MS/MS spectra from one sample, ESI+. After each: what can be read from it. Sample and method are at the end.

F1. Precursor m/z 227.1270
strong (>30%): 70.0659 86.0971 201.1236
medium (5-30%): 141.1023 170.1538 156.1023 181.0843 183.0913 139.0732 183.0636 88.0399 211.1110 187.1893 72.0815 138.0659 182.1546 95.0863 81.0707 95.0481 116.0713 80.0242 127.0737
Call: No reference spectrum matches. Formula: undetermined. Low-mass fragments fit 156.1023 C8H14NO2+, 95.0863 C7H11+, 86.0971 C5H12N+, 80.0242 C3H2N3+, 72.0815 C4H10N+. RT 8.2 min.

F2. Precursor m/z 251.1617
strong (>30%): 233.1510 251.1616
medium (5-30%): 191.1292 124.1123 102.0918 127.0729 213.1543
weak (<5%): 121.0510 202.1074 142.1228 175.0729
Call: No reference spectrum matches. Formula: undetermined. Neutral losses: H2O to 233.1510. Low-mass fragments fit 102.0918 C5H12NO+. RT 8.2 min.

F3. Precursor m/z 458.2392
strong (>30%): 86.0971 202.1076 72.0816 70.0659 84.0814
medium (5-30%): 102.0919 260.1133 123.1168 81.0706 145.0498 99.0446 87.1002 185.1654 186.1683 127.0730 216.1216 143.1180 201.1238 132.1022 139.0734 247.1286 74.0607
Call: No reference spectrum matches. Formula: undetermined. Low-mass fragments fit 145.0498 C6H9O4+, 143.1180 C7H15N2O+, 132.1022 C6H14NO2+, 123.1168 C9H15+, 102.0919 C5H12NO+, 99.0446 C5H7O2+, 86.0971 C5H12N+, 84.0814 C5H10N+, 81.0706 C6H9+, 74.0607 C3H8NO+. RT 7.9 min.

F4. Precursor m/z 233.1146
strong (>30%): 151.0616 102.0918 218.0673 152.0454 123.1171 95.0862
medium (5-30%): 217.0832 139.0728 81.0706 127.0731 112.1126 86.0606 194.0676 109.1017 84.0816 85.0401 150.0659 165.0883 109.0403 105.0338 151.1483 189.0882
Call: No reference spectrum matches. Formula: undetermined. Low-mass fragments fit 151.0616 C6H7N4O+, 123.1171 C9H15+, 109.1017 C8H13+, 102.0918 C5H12NO+, 95.0862 C7H11+, 86.0606 C4H8NO+, 85.0401 C3H5N2O+, 81.0706 C6H9+. RT 7.7 min.

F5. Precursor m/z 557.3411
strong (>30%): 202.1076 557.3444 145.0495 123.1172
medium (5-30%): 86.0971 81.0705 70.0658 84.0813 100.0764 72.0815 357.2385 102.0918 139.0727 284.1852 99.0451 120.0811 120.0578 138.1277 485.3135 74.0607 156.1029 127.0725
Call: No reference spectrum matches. Formula: undetermined. Low-mass fragments fit 138.1277 C9H16N+, 123.1172 C9H15+, 120.0811 C8H10N+, 102.0918 C5H12NO+, 100.0764 C5H10NO+, 86.0971 C5H12N+, 84.0813 C5H10N+, 81.0705 C6H9+, 74.0607 C3H8NO+, 72.0815 C4H10N+, 70.0658 C4H8N+. RT 8.1 min.

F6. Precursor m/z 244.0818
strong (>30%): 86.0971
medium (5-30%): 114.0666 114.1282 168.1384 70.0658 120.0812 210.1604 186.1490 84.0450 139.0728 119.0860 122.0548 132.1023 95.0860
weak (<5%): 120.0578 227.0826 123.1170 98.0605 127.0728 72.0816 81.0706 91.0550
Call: Tentative composition C10H14NO6+. Another ion of the same compound would help confirm this. RT 8.0 min.

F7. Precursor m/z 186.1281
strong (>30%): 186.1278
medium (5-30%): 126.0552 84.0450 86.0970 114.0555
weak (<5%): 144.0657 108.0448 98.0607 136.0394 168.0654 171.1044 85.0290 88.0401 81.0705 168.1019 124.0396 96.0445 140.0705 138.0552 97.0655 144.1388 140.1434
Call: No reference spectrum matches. Formula: undetermined. Low-mass fragments fit 81.0705 C6H9+. RT 8.2 min.

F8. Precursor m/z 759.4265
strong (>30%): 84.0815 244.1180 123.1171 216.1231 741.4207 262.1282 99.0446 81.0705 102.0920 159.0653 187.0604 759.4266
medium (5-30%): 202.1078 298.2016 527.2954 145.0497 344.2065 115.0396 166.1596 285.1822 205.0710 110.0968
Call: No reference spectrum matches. Tentative formulas, best first: C37H63N2O14+ 0.16. Low-mass fragments fit 166.1596 C11H20N+, 123.1171 C9H15+, 115.0396 C5H7O3+, 110.0968 C7H12N+, 102.0920 C5H12NO+, 99.0446 C5H7O2+, 84.0815 C5H10N+, 81.0705 C6H9+. RT 7.9 min.

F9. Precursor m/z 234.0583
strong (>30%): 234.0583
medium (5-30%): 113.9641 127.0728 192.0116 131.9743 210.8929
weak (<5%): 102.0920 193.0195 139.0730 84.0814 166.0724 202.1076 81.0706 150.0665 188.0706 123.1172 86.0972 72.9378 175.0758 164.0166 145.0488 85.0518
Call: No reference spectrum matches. Formula: undetermined. Neutral losses: C3H6 to 192.0116. Low-mass fragments fit 166.0724 C6H8N5O+, 81.0706 C6H9+. RT 7.8 min.

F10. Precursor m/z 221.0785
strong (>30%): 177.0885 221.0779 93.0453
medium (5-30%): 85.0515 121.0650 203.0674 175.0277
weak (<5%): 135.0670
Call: Tentative composition C10H14NaO4+. Another ion of the same compound would help confirm this. RT 8.3 min.
Peaks: 221.0779 C10H14NaO4+ (precursor); 203.0674 C10H12NaO3+; 177.0885 C9H14NaO2+; 121.0650 C8H9O+

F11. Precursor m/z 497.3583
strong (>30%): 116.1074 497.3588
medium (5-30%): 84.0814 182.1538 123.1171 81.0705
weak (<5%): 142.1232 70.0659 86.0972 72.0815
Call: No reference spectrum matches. Tentative formulas, best first: C27H49N2O6+ 0.75. Assuming C27H49N2O6+: assigned ions: 182.1538 C11H20NO+, 142.1232 C8H16NO+, 123.1171 C9H15+, 116.1074 C6H14NO+, 86.0972 C5H12N+, 84.0814 C5H10N+, 81.0705 C6H9+, 72.0815 C4H10N+, 70.0659 C4H8N+. RT 7.7 min.

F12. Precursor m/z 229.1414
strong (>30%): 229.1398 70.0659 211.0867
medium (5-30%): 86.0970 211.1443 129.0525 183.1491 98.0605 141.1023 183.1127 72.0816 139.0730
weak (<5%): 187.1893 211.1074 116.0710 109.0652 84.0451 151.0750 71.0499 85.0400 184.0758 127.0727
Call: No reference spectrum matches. Formula: undetermined. Low-mass fragments fit 86.0970 C5H12N+. RT 8.1 min.

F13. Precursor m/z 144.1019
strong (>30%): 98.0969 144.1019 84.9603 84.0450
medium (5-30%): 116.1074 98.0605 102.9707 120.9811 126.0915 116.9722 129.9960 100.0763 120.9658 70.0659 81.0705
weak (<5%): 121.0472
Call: Tentative composition C7H14NO2+. RT 8.1 min.
Peaks: 144.1019 C7H14NO2+ (precursor); 126.0915 C7H12NO+; 116.1074 C6H14NO+; 100.0763 C5H10NO+; 98.0969 C6H12N+; 98.0605 C5H8NO+; 84.0450 C4H6NO+; 81.0705 C6H9+; 70.0659 C4H8N+

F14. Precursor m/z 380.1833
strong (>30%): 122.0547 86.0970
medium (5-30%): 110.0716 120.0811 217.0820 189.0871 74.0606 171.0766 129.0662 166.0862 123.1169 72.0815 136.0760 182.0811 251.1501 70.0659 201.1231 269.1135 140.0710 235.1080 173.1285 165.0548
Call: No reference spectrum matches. Formula: undetermined. Low-mass fragments fit 173.1285 C8H17N2O2+, 171.0766 C7H11N2O3+, 140.0710 C7H10NO2+, 136.0760 C8H10NO+, 129.0662 C5H9N2O2+, 123.1169 C9H15+, 120.0811 C8H10N+, 110.0716 C5H8N3+, 86.0970 C5H12N+, 74.0606 C3H8NO+, 72.0815 C4H10N+. RT 7.7 min.

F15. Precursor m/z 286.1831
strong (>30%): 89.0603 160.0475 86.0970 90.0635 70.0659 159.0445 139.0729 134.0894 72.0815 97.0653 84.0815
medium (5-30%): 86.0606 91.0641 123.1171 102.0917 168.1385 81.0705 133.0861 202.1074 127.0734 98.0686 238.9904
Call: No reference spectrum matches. Formula: undetermined. Low-mass fragments fit 168.1385 C10H18NO+, 123.1171 C9H15+, 102.0917 C5H12NO+, 97.0653 C6H9O+, 89.0603 C4H9O2+, 86.0970 C5H12N+, 86.0606 C4H8NO+, 84.0815 C5H10N+, 81.0705 C6H9+. RT 7.9 min.

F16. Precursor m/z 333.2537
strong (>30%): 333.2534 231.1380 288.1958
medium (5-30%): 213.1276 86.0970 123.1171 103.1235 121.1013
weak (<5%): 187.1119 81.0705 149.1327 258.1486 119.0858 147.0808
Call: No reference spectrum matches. Tentative formulas, best first: C20H33N2O2+ 0.63. The first would be C20H32N2O2 as [M+H]+. Assuming C20H33N2O2+: main product ions: 288.1958 C18H26NO2+, 231.1380 C15H19O2+, 187.1119 C13H15O+, 149.1327 C11H17+, 147.0808 C10H11O+, 123.1171 C9H15+, 121.1013 C9H13+, 119.0858 C9H11+, 103.1235 C5H15N2+, 86.0970 C5H12N+, 81.0705 C6H9+. Neutral losses: C2H7N to 288.1958. RT 8.4 min.

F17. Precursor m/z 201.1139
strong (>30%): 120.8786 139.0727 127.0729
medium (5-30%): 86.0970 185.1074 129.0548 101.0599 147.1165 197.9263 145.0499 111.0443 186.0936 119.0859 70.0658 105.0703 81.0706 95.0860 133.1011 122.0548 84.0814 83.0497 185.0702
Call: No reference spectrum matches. Formula: undetermined. Low-mass fragments fit 145.0499 C6H9O4+, 133.1011 C10H13+, 129.0548 C6H9O3+, 111.0443 C6H7O2+, 101.0599 C5H9O2+, 95.0860 C7H11+, 83.0497 C5H7O+, 81.0706 C6H9+. RT 7.8 min.

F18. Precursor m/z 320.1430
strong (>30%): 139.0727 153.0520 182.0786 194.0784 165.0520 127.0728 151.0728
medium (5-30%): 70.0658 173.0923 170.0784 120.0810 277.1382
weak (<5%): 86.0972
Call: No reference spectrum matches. Formula: undetermined. Low-mass fragments fit 120.0810 C8H10N+, 70.0658 C4H8N+. RT 7.6 min.

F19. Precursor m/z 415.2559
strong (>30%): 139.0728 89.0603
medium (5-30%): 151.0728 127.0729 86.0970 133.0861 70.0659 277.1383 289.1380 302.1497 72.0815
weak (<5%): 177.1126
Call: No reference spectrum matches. Formula: undetermined. Low-mass fragments fit 133.0861 C6H13O3+, 89.0603 C4H9O2+, 86.0970 C5H12N+, 72.0815 C4H10N+. RT 8.3 min.

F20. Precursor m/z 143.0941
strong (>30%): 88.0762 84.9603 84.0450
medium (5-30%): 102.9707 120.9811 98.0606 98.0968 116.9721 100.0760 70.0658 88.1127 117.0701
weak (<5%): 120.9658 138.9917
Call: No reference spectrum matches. Formula: undetermined. Low-mass fragments fit 100.0760 C5H10NO+, 98.0968 C6H12N+, 98.0606 C5H8NO+, 88.1127 C5H14N+, 88.0762 C4H10NO+, 84.0450 C4H6NO+, 70.0658 C4H8N+. RT 7.7 min.

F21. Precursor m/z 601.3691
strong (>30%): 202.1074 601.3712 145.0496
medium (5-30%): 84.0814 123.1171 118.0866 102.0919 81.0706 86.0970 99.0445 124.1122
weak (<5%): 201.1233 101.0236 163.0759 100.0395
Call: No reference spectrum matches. Formula: undetermined. Low-mass fragments fit 124.1122 C8H14N+, 123.1171 C9H15+, 118.0866 C5H12NO2+, 102.0919 C5H12NO+, 99.0445 C5H7O2+, 86.0970 C5H12N+, 84.0814 C5H10N+, 81.0706 C6H9+. RT 8.5 min.

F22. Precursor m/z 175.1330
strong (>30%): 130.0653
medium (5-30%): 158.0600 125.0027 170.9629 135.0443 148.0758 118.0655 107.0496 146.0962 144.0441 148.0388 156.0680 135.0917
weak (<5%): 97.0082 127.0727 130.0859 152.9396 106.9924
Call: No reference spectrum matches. Formula: undetermined. RT 8.2 min.

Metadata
Organism listed for the study: Streptomyces
Mass spectrometer: Q Exactive
This injection: extract: methanol
Title: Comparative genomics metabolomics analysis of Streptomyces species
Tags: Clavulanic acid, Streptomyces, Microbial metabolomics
